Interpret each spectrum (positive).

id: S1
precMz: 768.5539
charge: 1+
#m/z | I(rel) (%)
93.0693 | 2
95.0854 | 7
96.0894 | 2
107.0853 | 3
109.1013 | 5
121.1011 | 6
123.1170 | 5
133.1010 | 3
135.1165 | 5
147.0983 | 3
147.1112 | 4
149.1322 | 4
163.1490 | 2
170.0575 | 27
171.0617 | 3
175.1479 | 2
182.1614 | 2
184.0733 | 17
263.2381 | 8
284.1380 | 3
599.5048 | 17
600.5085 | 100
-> Tentatively CCCCCC=CCC=CCCCCCCCC(=O)OCC(COP(=O)(O)OCCN(C)C)OC(=O)CCCCCCCC=CCC=CCCCCC or a related isomer (C43H78NO8P, [M+H]+). Likely class: Glycerophospholipids. Elutes at 589 s.
Ranked candidates for C43H78NO8P [M+H]+: CCCCCC=CCC=CCCCCCCCC(=O)OCC(COP(=O)(O)OCCN(C)C)OC(=O)CCCCCCCC=CCC=CCCCCC (59%); something else (41%)
Peak assignments: 600.5085 = C39H68O4+•; 599.5048 = C42H65NO+•; 184.0733 = C5H15NO4P+; 170.0575 = C4H13NO4P+; 135.1165 = C10H15+; 123.1170 = C9H15+; 121.1011 = C9H13+; 109.1013 = C8H13+; 95.0854 = C7H11+

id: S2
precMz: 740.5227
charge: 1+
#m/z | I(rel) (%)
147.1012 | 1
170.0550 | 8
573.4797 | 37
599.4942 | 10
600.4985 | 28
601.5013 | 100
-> Tentative composition C41H75NO8P+. Elutes at 587 s.

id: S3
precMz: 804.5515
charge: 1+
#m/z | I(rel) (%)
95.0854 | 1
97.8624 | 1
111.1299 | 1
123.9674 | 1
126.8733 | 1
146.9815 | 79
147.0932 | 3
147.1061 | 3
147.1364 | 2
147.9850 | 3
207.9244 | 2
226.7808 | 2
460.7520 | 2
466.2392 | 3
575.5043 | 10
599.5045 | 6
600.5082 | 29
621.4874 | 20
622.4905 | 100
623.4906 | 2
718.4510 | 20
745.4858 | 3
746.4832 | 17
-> Probably PC 36:4, C44H80NO8P, as [M+Na]+. Elutes at 586 s.
Peak assignments: 746.4832 = C41H72NaO8P+•; 718.4510 = C39H68NaO8P+•; 622.4905 = C35H70NNaO4P+; 621.4874 = C41H65O4+; 600.5082 = C33H72NNaO4P+; 146.9815 = C2H5NaO4P+

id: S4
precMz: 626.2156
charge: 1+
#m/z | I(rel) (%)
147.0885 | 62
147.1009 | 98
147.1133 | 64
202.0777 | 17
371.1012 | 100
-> Reads as siloxane background ion. This scan alone may not settle the call. Elutes at 577 s.

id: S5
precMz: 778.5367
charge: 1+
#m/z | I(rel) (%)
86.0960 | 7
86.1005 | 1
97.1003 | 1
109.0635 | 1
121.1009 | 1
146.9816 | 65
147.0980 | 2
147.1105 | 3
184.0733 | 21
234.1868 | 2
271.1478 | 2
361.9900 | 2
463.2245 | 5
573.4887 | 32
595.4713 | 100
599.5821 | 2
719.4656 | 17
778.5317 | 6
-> Tentative composition C42H78NNaO8P+. Likely class: Glycerophospholipids. Elutes at 579 s.
Peak assignments: 778.5317 = C42H78NNaO8P+ (precursor); 595.4713 = C39H63O4+; 573.4887 = C40H63NO+•; 146.9816 = C2H5NaO4P+; 86.0960 = C5H12N+

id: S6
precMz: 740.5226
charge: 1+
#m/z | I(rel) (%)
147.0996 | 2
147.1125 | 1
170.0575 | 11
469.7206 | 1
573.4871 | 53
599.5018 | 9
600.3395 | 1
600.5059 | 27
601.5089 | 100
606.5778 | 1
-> Probably PE 36:4, C41H74NO8P, as [M+H]+. Elutes at 589 s.
Peak assignments: 599.5018 = C39H67O4+; 573.4871 = C37H65O4+; 170.0575 = C4H13NO4P+

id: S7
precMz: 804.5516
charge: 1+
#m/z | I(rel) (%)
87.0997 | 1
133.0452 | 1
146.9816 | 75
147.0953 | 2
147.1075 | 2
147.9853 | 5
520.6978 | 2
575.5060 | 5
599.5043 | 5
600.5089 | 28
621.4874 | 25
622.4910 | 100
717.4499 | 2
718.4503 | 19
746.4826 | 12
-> Probably PC 36:4, C44H80NO8P, as [M+Na]+. Elutes at 579 s.
Peak assignments: 746.4826 = C41H72NaO8P+•; 622.4910 = C35H70NNaO4P+; 621.4874 = C41H65O4+; 146.9816 = C2H5NaO4P+

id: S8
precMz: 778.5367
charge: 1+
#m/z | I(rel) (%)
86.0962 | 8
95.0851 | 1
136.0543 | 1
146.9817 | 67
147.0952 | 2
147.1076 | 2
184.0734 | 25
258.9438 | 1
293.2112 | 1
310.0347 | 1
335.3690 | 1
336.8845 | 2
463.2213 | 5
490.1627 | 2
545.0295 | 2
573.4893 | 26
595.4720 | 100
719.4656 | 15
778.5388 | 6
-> Tentative composition C42H78NNaO8P+. Elutes at 582 s.
Peak assignments: 778.5388 = C42H78NNaO8P+ (precursor); 595.4720 = C39H63O4+; 573.4893 = C40H63NO+•; 463.2213 = C23H37NaO6P+; 146.9817 = C2H5NaO4P+; 86.0962 = C5H12N+

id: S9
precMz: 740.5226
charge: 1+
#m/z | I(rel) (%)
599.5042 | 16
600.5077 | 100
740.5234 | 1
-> Composition C41H75NO8P+; not identified further. Elutes at 588 s.

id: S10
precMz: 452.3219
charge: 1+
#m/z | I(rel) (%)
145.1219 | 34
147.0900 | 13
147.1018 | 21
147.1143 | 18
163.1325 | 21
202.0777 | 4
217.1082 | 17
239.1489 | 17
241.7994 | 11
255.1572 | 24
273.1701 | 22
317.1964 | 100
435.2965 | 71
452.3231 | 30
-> Tentative composition C22H46NO8+. Elutes at 580 s.

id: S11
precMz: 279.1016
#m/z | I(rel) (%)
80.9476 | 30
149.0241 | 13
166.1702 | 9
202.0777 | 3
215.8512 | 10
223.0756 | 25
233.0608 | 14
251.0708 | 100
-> Tentative composition C18H15O3+. Elutes at 581 s.
Peak assignments: 251.0708 = C16H11O3+ loss of C2H4; 223.0756 = C15H11O2+ loss of C3H4O

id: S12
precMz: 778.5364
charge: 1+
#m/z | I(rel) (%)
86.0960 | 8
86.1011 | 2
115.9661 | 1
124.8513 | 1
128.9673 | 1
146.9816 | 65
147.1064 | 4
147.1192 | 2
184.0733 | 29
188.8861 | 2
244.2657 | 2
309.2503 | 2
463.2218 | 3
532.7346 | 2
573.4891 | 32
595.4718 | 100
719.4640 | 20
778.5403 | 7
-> Tentative composition C42H78NNaO8P+. Likely class: Glycerophospholipids. Elutes at 586 s.
Peak assignments: 778.5403 = C42H78NNaO8P+ (precursor); 595.4718 = C39H63O4+; 573.4891 = C40H63NO+•; 146.9816 = C2H5NaO4P+; 86.0960 = C5H12N+

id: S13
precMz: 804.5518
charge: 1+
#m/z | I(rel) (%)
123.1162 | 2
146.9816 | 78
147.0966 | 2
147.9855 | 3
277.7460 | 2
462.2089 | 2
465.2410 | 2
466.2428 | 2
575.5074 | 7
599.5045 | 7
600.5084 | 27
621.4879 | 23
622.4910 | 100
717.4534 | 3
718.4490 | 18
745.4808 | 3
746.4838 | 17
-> Probably PC 36:4, C44H80NO8P, as [M+Na]+. Elutes at 582 s.
Peak assignments: 746.4838 = C41H72NaO8P+•; 622.4910 = C35H70NNaO4P+; 621.4879 = C41H65O4+; 600.5084 = C33H72NNaO4P+; 146.9816 = C2H5NaO4P+

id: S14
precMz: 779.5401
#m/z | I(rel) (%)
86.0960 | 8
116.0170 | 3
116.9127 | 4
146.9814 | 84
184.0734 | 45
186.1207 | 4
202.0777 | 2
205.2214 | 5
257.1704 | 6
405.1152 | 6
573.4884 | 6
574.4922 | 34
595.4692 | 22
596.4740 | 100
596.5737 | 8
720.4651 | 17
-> Losses from the precursor: C3H9N to 720.4651. Small ions: 86.0960 C5H12N+. Elutes at 578 s.

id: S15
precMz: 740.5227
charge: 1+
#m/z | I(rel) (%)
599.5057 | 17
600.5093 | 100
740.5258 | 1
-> Composition C41H75NO8P+; not identified further. Likely class: Glycerophospholipids. Elutes at 585 s.
Peak assignments: 740.5258 = C41H75NO8P+ (precursor); 600.5093 = C35H71NO4P+

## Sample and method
MS platform: Orbitrap ID-X
Study design: Lipidomics of the yeast Komagataella phaffii by reverse-phase LC-MS/MS and MSn on an Orbitrap ID-X. The data set serves lipid annotation using MS3 fragmentation; no experimental groups are compared.
Run type: pooled QC
Method: reverse phase, positive mode, MS/MS without DDA, Orbitrap ID-X
Project: Komagataella phaffii lipids RP IDX
